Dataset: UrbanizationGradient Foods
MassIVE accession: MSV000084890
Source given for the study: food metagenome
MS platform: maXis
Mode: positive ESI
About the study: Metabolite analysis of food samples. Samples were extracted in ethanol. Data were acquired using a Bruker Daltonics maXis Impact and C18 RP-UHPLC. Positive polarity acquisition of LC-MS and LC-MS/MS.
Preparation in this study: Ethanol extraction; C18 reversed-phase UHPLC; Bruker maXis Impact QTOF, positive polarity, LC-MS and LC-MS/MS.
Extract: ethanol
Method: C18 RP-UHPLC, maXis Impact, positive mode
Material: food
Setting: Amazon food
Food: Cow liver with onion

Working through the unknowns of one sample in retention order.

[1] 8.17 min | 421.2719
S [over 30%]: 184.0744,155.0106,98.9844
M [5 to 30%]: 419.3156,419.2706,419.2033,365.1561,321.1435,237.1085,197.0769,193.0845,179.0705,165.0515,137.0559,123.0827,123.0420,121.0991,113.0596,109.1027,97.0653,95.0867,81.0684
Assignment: Small ions: 113.0596 C6H9O2+, 97.0653 C6H9O+. Formula: undetermined. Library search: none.

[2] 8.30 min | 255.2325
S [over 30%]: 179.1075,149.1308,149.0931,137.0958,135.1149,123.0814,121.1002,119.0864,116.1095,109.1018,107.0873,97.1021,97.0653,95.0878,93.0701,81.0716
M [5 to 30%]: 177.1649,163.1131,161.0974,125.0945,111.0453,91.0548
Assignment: C16H31O2+; most likely C16H30O2 as [M+H]+. No structure assigned.

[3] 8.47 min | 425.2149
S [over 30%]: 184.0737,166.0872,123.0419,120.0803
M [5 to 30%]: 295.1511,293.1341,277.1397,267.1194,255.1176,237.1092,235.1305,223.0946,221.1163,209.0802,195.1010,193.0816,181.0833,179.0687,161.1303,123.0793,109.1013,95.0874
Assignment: Small ions: 166.0872 C9H12NO2+, 109.1013 C8H13+. Formula: undetermined. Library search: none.
